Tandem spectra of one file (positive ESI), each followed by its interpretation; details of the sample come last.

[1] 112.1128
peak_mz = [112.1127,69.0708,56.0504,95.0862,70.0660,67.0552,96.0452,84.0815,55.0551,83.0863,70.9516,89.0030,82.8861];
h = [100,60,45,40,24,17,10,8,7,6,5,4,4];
assignment = ["C7H14N+ (precursor)","C5H9+ (C2H5N lost)","C3H6N+ (C4H8 lost)","C7H11+ (NH3 lost)","C4H8N+ (C3H6 lost)","C5H7+ (C2H7N lost)","","C5H10N+ (C2H4 lost)","C4H7+ (C3H7N lost)","C6H11+ (CH3N lost)","","",""]
Likely formula C7H13N ([M+H]+, ion C7H14N+). Eluted at 4.7 min.

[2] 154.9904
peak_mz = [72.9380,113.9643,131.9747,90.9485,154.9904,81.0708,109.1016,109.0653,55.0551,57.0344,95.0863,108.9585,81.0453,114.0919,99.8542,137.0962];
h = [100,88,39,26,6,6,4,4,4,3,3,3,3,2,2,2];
Reads as inorganic or metal-containing ion. Eluted at 4.9 min.

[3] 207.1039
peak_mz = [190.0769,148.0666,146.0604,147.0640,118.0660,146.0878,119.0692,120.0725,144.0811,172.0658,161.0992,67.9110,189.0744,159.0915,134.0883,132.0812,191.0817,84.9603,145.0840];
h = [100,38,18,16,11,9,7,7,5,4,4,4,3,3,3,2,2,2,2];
Best ion formula, uncertain: C11H13N2O2+. What was isolated is the M+2 isotope of that ion. Eluted at 4.6 min.

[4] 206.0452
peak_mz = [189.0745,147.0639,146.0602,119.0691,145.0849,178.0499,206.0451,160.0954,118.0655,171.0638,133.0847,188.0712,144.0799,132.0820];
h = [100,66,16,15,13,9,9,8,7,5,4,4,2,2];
Best ion formula, uncertain: C10H8NO4+. This scan alone may not settle the call. Much of the strong signal is not assigned to this ion. Eluted at 4.6 min.

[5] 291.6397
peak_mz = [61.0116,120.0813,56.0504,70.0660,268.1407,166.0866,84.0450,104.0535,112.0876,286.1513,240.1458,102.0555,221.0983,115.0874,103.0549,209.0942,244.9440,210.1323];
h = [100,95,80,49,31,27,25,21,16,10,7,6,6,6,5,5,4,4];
Small ions: 84.0450 C4H6NO+, 70.0660 C4H8N+, 56.0504 C3H6N+. Formula: undetermined. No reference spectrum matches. Eluted at 4.7 min.

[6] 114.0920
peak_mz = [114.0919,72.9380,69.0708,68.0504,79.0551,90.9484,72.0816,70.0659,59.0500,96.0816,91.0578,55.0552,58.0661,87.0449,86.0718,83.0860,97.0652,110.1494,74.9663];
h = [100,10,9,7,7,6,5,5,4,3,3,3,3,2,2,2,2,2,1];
assignment = ["C6H12NO+ (precursor)","","C5H9+ (CH3NO lost)","C4H6N+ (C2H6O lost)","C6H7+ (H2O + NH3 lost)","","C4H10N+ (C2H2O lost)","C4H8N+ (C2H4O lost)","C3H7O+ (C3H5N lost)","C6H10N+ (H2O lost)","","C4H7+ (C2H5NO lost)","C3H8N+ (C3H4O lost)","","","","C6H9O+ (NH3 lost)","",""]
Likely formula C6H11NO ([M+H]+, ion C6H12NO+). Eluted at 4.7 min.
Chance of each structure for C6H11NO [M+H]+: Caprolactam, OC1=NCCCCC1 0.45 | other 0.55

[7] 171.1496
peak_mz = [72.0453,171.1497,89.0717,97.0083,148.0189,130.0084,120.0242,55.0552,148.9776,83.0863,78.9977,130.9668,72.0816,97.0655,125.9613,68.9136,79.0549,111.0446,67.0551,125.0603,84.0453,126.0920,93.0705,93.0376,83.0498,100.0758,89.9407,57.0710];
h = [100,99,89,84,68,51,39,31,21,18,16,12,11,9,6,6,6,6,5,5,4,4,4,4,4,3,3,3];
Likely formula C9H18N2O ([M+H]+, ion C9H19N2O+). Eluted at 4.6 min.

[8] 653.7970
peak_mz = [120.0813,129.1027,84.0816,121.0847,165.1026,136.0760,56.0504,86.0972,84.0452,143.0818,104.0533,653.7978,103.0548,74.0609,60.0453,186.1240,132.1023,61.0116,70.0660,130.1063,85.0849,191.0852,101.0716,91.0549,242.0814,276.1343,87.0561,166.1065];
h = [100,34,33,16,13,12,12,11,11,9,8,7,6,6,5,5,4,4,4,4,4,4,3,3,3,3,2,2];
Small ions: 143.0818 C6H11N2O2+, 120.0813 C8H10N+, 103.0548 C8H7+, 86.0972 C5H12N+, 84.0816 C5H10N+, 84.0452 C4H6NO+, 74.0609 C3H8NO+, 60.0453 C2H6NO+, 56.0504 C3H6N+. Formula: undetermined. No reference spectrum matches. Eluted at 4.9 min.

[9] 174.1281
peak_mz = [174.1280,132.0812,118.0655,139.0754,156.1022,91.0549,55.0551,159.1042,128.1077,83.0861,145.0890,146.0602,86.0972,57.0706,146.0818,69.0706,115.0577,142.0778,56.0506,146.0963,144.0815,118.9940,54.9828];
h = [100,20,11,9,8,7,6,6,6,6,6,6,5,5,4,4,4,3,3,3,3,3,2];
assignment = ["C12H16N+ (precursor)","C9H10N+ (C3H6 lost)","C8H8N+ (C4H8 lost)","","","C7H7+ (C5H9N lost)","C4H7+","","","C6H11+ (C6H5N lost)","C10H11N+•","","C5H12N+ (C7H4 lost)","C4H9+","","C5H9+","","C11H10+•","C3H6N+","","C10H10N+ (C2H6 lost)","",""]
Likely formula C12H15N ([M+H]+, ion C12H16N+). Eluted at 4.8 min.
Chance of each structure for C12H15N [M+H]+: 2,2,4-Trimethyl-1,2-dihydroquinoline, CC1=CC(C)(C)Nc2ccccc21 0.34 | other 0.66

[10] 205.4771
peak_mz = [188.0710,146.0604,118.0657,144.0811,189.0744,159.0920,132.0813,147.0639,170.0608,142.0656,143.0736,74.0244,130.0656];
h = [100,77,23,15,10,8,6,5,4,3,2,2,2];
Formula: undetermined. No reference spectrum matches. Eluted at 4.6 min.

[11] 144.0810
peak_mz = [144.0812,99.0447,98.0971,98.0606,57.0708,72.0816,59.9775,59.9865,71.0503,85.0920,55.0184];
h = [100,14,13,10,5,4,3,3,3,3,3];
Best ion formula, uncertain: C10H10N+. This scan alone may not settle the call. Eluted at 4.9 min.

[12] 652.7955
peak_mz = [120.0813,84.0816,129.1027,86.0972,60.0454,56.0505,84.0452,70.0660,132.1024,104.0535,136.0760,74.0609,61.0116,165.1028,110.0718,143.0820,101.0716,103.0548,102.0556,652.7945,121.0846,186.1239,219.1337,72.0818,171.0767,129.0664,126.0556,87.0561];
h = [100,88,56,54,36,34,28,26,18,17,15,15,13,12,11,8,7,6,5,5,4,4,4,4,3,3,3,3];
Small ions: 143.0820 C6H11N2O2+, 120.0813 C8H10N+, 110.0718 C5H8N3+, 103.0548 C8H7+, 102.0556 C4H8NO2+, 101.0716 C4H9N2O+, 86.0972 C5H12N+, 84.0816 C5H10N+, 84.0452 C4H6NO+, 74.0609 C3H8NO+, 70.0660 C4H8N+, 60.0454 C2H6NO+, 56.0505 C3H6N+. Formula: undetermined. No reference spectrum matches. Eluted at 4.9 min.

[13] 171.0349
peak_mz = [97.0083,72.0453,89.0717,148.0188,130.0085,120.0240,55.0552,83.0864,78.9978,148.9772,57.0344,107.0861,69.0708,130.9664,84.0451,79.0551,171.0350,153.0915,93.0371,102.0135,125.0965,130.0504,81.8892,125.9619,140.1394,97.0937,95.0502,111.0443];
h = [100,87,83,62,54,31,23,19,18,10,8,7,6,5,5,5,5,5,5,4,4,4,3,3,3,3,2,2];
Small ions: 84.0451 C4H6NO+, 79.0551 C6H7+, 57.0344 C3H5O+, 55.0552 C4H7+. Formula: undetermined. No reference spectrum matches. Eluted at 4.9 min.

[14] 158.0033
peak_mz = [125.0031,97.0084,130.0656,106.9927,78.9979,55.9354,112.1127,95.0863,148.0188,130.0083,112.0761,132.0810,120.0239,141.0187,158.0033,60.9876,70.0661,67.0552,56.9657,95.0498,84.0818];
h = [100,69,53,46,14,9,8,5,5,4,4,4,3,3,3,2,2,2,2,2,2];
Formula: undetermined. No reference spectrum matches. Eluted at 4.6 min.

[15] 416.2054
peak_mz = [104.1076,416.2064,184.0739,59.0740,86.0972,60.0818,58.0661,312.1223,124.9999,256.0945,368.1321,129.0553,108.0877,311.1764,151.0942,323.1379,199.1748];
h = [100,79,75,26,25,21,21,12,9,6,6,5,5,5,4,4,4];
assignment = ["C5H14NO+","C16H35NO9P+ (precursor)","C5H15NO4P+","","C5H12N+","C3H10N+","C3H8N+","C11H23NO7P+","C2H6O4P+","","","C6H9O3+","","","","",""]
A weak lead: LPC 8:0;O2, C16H34NO9P, [M+H]+. Eluted at 5.0 min.

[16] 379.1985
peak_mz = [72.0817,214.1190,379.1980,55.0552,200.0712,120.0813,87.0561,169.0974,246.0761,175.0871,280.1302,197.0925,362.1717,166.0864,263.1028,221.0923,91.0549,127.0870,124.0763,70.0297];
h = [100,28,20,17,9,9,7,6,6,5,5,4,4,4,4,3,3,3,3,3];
assignment = ["C4H10N+","C9H16N3O3+","C18H27N4O5+ (precursor)","C4H7+","C12H10NO2+","C8H10N+","C3H7N2O+","C8H13N2O2+","","C10H11N2O+","C13H18N3O4+ (C5H9NO lost)","C9H13N2O3+","C18H24N3O5+ (NH3 lost)","C9H12NO2+","","","","","",""]
Likely Val-Asn-Phe, CC(C)C(N)C(=O)NC(CC(N)=O)C(=O)NC(Cc1ccccc1)C(=O)O or a close isomer (C18H26N4O5, [M+H]+). Eluted at 4.8 min.
Chance of each structure for C18H26N4O5 [M+H]+: Val-Asn-Phe, CC(C)C(N)C(=O)NC(CC(N)=O)C(=O)NC(Cc1ccccc1)C(=O)O 0.78 | other 0.22

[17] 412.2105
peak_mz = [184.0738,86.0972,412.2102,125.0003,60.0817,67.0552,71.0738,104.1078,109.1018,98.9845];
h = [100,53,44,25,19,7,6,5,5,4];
assignment = ["C5H15NO4P+","C5H12N+","C17H35NO8P+ (precursor)","C2H6O4P+","C3H10N+","C5H7+","","C5H14NO+","C8H13+","H4O4P+"]
A weak lead: LPC 9:1;O, C17H34NO8P, [M+H]+. Eluted at 5.0 min.

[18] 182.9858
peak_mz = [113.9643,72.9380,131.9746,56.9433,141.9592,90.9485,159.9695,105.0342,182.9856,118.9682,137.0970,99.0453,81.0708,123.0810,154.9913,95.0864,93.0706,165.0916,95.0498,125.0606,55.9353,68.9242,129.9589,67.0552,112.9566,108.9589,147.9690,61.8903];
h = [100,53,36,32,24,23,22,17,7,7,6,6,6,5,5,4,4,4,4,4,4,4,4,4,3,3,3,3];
Likely iron adduct ion: FeC5H7N2O2+. This scan alone may not settle the call. Eluted at 4.9 min.

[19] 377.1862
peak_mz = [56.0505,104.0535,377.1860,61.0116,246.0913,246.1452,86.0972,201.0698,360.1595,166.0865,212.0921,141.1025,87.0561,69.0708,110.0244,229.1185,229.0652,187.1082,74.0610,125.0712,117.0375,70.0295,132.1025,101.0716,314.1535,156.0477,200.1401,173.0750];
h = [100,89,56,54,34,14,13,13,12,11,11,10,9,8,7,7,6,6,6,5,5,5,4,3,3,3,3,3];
assignment = ["C3H6N+","C4H10NS+","C15H29N4O5S+ (precursor)","C2H5S+","C9H16N3O3S+","C10H20N3O4+","C5H12N+","C8H13N2O2S+","C15H26N3O5S+ (NH3 lost)","C9H12NO2+","C10H14NO4+","C7H13N2O+","C3H7N2O+","C5H9+","C5H4NO2+","","C9H13N2O3S+","C8H15N2O3+","C3H8NO+","C6H9N2O+","C5H9OS+","C3H4NO+","C6H14NO2+","","","","",""]
Tentatively Met-Asn-Ile, CCC(C)C(NC(=O)C(CC(N)=O)NC(=O)C(N)CCSC)C(=O)O or a related isomer (C15H28N4O5S, [M+H]+). Eluted at 4.8 min.
Chance of each structure for C15H28N4O5S [M+H]+: Met-Asn-Ile, CCC(C)C(NC(=O)C(CC(N)=O)NC(=O)C(N)CCSC)C(=O)O 0.35 | other 0.65

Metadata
Sample origin: Mus musculus
MS platform: Q Exactive
Preparation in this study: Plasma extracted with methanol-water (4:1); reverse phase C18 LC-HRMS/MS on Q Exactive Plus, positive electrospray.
Sample: extract: methanol-water (4:1); health: healthy; method: C18 positive, Q Exactive Plus; strain: C57Bl/6j; material: blood plasma; treatment: antibiotics
Study: R 01.05 Mice sera fed with prebiotic or antibiotics
Repository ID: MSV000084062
